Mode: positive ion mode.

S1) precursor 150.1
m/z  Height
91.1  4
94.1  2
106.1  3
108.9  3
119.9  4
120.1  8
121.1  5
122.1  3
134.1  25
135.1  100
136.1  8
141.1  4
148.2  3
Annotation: Tentative composition C10H16N+. This scan alone may not settle the call. Elutes at 54.6 min.

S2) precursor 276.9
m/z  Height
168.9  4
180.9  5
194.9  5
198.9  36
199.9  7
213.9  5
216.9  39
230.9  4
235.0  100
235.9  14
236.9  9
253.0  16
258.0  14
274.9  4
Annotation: Reads as inorganic or metal-containing ion. Elutes at 55.1 min.

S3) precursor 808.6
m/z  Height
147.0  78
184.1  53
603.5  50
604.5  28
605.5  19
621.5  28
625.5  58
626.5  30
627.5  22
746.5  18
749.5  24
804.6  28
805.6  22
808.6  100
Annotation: A weak lead: PC O-38:6;O, C46H82NO8P, [M+H]+. Elutes at 54.3 min.

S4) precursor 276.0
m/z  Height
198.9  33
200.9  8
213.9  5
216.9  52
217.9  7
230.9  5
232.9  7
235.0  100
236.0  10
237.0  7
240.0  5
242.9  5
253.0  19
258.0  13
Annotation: Reads as inorganic or metal-containing ion. Elutes at 55.0 min.

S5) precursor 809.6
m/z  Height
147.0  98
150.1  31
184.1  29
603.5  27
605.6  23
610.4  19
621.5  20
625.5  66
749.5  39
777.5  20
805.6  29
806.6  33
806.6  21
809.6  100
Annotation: Tentative composition C46H83NO8P+. What was isolated is the M+1 isotope of that ion. Elutes at 54.3 min.

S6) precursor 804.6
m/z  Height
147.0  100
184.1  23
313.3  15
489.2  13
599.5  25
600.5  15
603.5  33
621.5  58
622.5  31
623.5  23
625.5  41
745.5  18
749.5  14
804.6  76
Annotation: Likely formula C46H78NO8P ([M+H]+, ion C46H79NO8P+). Class: Glycerophospholipids. Elutes at 53.9 min.

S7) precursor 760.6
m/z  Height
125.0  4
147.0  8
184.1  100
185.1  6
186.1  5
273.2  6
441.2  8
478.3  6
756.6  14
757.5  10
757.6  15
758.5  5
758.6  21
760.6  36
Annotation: Likely formula C42H82NO8P ([M+H]+, ion C42H83NO8P+). Class: Glycerophospholipids. Elutes at 53.7 min.

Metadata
Species: Homo sapiens
Acquired on: maXis
Study design: Metabolomics of human cystic fibrosis lung tissue samples analysed by mass spectrometry.
Material: lung tissue
Clinical group: cystic fibrosis
Method: maXis instrument
Project: CysticFibrosis LungTissue
Keywords: Cysticn Fibrosis, lung
MassIVE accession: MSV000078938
